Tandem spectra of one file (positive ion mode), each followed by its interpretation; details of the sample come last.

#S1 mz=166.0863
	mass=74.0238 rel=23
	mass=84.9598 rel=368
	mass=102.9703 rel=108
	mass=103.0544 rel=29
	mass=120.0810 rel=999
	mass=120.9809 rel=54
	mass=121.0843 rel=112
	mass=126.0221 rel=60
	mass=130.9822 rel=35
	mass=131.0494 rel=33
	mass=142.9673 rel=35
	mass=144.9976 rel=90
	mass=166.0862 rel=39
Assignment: [M+H]+ of C9H11NO2, probably Phenylalanine, NC(Cc1ccccc1)C(=O)O. Estimated probability 0.82. tR 45 s.
Possible structures for C9H11NO2 [M+H]+ (probability): Phenylalanine, NC(Cc1ccccc1)C(=O)O: 0.82; none of these: 0.18
Peak assignments: 120.0810 C8H10N+ phenylalanine immonium; 166.0862 C9H12NO2+ precursor

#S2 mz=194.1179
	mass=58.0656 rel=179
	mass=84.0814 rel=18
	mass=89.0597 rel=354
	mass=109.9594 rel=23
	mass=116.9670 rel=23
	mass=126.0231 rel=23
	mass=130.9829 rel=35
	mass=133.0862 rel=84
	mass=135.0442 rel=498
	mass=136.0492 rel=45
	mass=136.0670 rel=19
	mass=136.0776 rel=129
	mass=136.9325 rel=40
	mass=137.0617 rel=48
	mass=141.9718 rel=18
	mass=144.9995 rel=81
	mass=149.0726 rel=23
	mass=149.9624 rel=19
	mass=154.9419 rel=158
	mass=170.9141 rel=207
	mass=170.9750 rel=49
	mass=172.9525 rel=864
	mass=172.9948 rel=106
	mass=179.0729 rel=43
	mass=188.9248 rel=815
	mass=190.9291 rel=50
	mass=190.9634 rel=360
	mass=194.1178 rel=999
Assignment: Ion formula probably C11H16NO2+. This scan alone may not settle the call. Some main peaks are unassigned, so the spectrum may be mixed. tR 43 s.

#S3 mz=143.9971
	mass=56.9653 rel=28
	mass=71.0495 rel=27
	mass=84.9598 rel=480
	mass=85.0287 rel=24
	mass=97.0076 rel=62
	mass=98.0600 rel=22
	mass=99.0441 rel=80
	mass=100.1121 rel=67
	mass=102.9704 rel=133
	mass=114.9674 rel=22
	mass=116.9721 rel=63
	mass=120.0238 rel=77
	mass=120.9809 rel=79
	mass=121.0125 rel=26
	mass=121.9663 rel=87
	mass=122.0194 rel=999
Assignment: Reads as inorganic or metal-containing ion. This scan alone may not settle the call. Estimated probability 0.78. tR 55 s.

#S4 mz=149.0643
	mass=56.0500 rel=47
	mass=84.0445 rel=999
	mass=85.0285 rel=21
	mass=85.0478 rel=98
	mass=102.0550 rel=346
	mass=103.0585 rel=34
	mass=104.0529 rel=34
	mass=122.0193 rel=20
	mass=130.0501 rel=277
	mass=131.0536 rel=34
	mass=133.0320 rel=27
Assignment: [M+H]+ of C5H9NO4, probably glutamic acid, NC(CCC(=O)O)C(=O)O. Likely class: Carboxylic acids and derivatives. The selected precursor is its M+1 isotope peak. Estimated probability 0.83. tR 41 s.

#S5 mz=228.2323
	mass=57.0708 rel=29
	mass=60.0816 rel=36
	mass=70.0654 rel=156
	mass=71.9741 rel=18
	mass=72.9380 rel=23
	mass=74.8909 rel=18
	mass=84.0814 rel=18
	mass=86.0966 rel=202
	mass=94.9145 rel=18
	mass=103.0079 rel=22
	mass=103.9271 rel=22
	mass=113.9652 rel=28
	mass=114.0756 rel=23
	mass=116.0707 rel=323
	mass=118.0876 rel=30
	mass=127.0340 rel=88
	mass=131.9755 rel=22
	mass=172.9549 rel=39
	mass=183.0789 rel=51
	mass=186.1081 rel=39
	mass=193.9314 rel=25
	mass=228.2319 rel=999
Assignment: Ion formula probably C14H30NO+. tR 61 s.

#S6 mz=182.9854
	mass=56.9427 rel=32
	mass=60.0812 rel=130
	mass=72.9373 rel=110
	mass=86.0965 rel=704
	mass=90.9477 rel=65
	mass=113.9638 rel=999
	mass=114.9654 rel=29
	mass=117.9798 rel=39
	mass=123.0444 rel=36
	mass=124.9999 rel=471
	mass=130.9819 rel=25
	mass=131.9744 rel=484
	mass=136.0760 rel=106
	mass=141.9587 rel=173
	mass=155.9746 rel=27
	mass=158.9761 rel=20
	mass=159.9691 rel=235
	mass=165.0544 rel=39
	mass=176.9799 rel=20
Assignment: Likely iron adduct ion: FeC5H7N2O2+. Estimated probability 0.93. tR 54 s.

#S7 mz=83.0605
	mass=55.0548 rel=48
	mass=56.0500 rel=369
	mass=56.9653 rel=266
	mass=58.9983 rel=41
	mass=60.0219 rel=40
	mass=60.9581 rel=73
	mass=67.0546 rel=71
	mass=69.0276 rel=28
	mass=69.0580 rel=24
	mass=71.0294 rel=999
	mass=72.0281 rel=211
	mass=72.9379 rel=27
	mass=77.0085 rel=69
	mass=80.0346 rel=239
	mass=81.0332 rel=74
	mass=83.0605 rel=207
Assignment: Composition C4H7N2+; not identified further. May be an in-source fragment. Some main peaks are unassigned, so the spectrum may be mixed. tR 41 s.

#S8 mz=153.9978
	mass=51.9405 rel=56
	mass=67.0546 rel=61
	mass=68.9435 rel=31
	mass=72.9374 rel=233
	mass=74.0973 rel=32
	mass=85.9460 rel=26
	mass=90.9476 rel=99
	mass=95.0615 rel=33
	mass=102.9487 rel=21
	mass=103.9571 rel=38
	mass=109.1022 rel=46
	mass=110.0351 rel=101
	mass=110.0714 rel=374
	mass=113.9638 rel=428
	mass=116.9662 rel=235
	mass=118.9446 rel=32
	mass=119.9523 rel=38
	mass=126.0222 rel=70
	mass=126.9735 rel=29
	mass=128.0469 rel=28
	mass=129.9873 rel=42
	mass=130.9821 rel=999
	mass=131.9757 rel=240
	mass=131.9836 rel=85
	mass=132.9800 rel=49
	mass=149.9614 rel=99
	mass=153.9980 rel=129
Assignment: Reads as inorganic or metal-containing ion. Estimated probability 0.80. tR 50 s.

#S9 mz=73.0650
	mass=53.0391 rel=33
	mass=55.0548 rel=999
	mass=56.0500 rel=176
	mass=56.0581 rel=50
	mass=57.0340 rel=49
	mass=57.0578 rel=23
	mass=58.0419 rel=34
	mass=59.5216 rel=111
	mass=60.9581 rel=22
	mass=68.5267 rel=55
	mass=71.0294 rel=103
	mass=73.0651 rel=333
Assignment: Ion C4H9O+, likely [M+H]+ of C4H8O; structure open. Likely class: Organooxygen compounds. Estimated probability 0.99. tR 48 s.
Possible structures for C4H8O [M+H]+ (probability): 2-methylpropanal, CC(C)C=O: 0.39; Butanone, CCC(C)=O: 0.11; none of these: 0.50
Peak assignments: 55.0548 C4H7+ (loss of H2O); 57.0340 C3H5O+ (loss of CH4); 73.0651 C4H9O+ precursor

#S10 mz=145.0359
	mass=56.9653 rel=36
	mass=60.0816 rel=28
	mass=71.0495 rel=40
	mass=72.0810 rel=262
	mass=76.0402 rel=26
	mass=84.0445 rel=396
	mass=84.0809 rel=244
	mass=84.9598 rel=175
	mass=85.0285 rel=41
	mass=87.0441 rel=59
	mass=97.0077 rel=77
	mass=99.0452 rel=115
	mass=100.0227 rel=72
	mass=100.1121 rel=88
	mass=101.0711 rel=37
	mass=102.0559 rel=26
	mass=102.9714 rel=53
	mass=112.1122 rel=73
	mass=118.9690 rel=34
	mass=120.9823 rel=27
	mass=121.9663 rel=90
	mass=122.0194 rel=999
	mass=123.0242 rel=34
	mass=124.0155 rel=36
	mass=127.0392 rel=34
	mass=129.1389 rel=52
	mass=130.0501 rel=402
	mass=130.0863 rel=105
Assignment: Small ions: 87.0441 C4H7O2+, 84.0445 C4H6NO+. Possible markers: 84.0445 (glutamate or glutamine fragment). tR 41 s.

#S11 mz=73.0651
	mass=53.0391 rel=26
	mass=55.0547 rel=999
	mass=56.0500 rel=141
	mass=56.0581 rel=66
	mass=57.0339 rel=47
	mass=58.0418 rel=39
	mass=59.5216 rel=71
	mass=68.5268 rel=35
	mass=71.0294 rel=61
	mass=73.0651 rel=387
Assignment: Ion C4H9O+, likely [M+H]+ of C4H8O; structure open. Estimated probability 0.99. tR 58 s.
Possible structures for C4H8O [M+H]+ (probability): 2-methylpropanal, CC(C)C=O: 0.39; Butanone, CCC(C)=O: 0.11; none of these: 0.50
Peak assignments: 55.0547 C4H7+ (loss of H2O); 57.0339 C3H5O+ (loss of CH4); 73.0651 C4H9O+ precursor

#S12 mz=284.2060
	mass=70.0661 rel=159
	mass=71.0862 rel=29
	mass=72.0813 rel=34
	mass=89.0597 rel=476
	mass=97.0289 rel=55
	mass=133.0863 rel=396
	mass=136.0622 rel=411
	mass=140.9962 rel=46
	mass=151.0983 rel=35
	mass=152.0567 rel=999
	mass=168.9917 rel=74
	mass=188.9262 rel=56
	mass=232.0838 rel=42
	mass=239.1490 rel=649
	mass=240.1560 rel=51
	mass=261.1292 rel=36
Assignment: Ion formula probably C12H30NO6+. Estimated probability 0.58. tR 61 s.
Possible structures for C12H26O6 [M+NH4]+ (probability): 3,6,9,12,15-Pentaoxaheptadecan-1-ol, CCOCCOCCOCCOCCOCCO: 0.26; none of these: 0.74
Peak assignments: 89.0597 C4H9O2+; 97.0289 C5H5O2+; 133.0863 C6H13O3+; 239.1490 C10H23O6+ (loss of C2H7N)

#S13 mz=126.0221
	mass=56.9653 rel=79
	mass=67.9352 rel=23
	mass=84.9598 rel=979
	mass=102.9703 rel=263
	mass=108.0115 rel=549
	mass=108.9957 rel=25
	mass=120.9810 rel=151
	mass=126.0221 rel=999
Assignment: Taurine, NCCS(=O)(=O)O; C2H7NO3S, [M+H]+. No standard was run. tR 56 s.

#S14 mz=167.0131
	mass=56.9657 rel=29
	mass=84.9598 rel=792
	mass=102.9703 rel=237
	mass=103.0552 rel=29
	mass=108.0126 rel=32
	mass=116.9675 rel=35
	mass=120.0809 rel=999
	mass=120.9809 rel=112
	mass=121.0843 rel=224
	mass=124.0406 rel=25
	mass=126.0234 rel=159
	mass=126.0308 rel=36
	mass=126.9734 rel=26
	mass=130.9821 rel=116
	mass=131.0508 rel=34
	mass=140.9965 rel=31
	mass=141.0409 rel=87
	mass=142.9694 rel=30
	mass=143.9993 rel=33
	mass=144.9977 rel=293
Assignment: Likely calcium adduct ion: CaC5H7N2O2+. This scan alone may not settle the call. Estimated probability 0.84. tR 47 s.

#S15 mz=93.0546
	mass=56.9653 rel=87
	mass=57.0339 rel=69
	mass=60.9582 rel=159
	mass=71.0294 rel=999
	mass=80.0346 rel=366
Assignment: Composition C3H9O3+; not identified further. Some main peaks are unassigned, so the spectrum may be mixed. tR 53 s.

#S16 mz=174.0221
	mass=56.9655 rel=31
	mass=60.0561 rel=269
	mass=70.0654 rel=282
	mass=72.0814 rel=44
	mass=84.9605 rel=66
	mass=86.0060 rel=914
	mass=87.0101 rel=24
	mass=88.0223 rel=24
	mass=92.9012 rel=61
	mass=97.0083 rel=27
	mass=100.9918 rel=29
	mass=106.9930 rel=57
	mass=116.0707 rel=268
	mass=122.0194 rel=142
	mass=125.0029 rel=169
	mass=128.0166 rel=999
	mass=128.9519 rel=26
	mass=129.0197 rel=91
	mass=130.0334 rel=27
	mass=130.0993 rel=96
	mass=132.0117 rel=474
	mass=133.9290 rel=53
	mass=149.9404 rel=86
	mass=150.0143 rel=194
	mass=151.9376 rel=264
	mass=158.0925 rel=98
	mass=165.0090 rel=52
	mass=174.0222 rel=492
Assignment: Ion C6H8NO3S+, likely [M+H]+ of C6H7NO3S; structure open. Estimated probability 0.90. tR 56 s.
Possible structures for C6H7NO3S [M+H]+ (probability): CC(=O)C1=NC(C(=O)O)CS1 (in silico): 0.17; 7-oxo-4-thia-1-azabicyclo[3.2.0]heptane-2-carboxylic acid, O=C(O)C1CSC2CC(=O)N21: 0.11; 7-oxo-4-thia-1-azabicyclo[3.2.0]heptane-3-carboxylic acid, O=C(O)C1CN2C(=O)CC2S1: 0.04; none of these: 0.68
Peak assignments: 70.0654 C4H8N+; 86.0060 C3H4NS+ (loss of C3H4O3); 128.0166 C5H6NOS+ (loss of CH2O2); 132.0117 C4H6NO2S+ (loss of C2H2O); 174.0222 C6H8NO3S+ precursor

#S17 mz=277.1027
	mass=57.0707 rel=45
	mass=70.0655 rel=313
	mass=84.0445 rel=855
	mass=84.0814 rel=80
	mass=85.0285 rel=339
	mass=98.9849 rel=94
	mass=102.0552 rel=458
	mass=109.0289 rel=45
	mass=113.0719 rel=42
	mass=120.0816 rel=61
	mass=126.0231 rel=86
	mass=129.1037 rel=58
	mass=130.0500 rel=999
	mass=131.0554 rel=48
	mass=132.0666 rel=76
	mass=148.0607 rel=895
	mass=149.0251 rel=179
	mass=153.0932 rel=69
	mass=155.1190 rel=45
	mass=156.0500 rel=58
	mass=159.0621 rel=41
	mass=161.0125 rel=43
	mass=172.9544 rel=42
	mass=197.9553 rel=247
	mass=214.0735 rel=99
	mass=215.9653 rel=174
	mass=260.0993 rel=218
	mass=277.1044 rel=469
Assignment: Tentatively .gamma.-Glutamyl-L-glutamic Acid, NC(CCC(=O)NC(CCC(=O)O)C(=O)O)C(=O)O (C10H16N2O7, [M+H]+). Likely class: Carboxylic acids and derivatives. Estimated probability 0.67. tR 39 s.
Possible structures for C10H16N2O7 [M+H]+ (probability): .gamma.-Glutamyl-L-glutamic Acid, NC(CCC(=O)NC(CCC(=O)O)C(=O)O)C(=O)O: 0.67; Glu-glu, NC(CCC(=O)O)C(=O)NC(CCC(=O)O)C(=O)O: 0.10; none of these: 0.23
Peak assignments: 57.0707 C4H9+; 70.0655 C4H8N+; 84.0445 C4H6NO+; 84.0814 C5H10N+; 85.0285 C4H5O2+; 102.0552 C4H8NO2+; 109.0289 C6H5O2+; 113.0719 C5H9N2O+; 120.0816 C8H10N+; 130.0500 C5H8NO3+; 132.0666 C5H10NO3+; 148.0607 C5H10NO4+; 155.1190 C8H15N2O+; 156.0500 C3H10NO6+; 260.0993 C10H16N2O6+•; 277.1044 C10H17N2O7+ precursor

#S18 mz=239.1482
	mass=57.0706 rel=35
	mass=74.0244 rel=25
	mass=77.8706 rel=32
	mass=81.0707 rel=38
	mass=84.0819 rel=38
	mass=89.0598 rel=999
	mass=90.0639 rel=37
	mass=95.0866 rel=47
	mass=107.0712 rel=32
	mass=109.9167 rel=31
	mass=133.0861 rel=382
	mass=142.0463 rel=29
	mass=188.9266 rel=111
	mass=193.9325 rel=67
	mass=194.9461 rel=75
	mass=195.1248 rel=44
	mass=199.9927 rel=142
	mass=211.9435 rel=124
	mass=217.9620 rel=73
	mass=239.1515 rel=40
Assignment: Tentatively pentaethylene glycol, OCCOCCOCCOCCOCCO (C10H22O6, [M+H]+). Estimated probability 0.60. tR 57 s.
Possible structures for C10H22O6 [M+H]+ (probability): pentaethylene glycol, OCCOCCOCCOCCOCCO: 0.60; none of these: 0.40
Peak assignments: 89.0598 C4H9O2+; 95.0866 C7H11+; 133.0861 C6H13O3+; 239.1515 C10H23O6+ precursor

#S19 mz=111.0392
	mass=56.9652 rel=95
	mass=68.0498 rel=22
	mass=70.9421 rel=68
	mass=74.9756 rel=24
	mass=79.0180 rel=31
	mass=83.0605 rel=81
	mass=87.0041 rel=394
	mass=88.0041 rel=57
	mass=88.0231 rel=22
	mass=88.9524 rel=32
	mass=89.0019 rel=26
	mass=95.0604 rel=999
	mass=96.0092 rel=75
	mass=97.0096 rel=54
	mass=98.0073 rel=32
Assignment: Unassigned. tR 42 s.

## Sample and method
Species: Mus musculus
Instrument: Q-Exactive
Preparation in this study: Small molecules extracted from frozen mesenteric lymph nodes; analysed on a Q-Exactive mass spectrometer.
Sample metadata: treatment: IHH exposure in chamber; medium: high-fat diet; time: 4 weeks; material: mesenteric lymph node; latitude and longitude as deposited: 32.84 N, 117.26 W; genotype: LDLR knockout
Project: Mouse Mesenteric Lymph Node Metabolites
MassIVE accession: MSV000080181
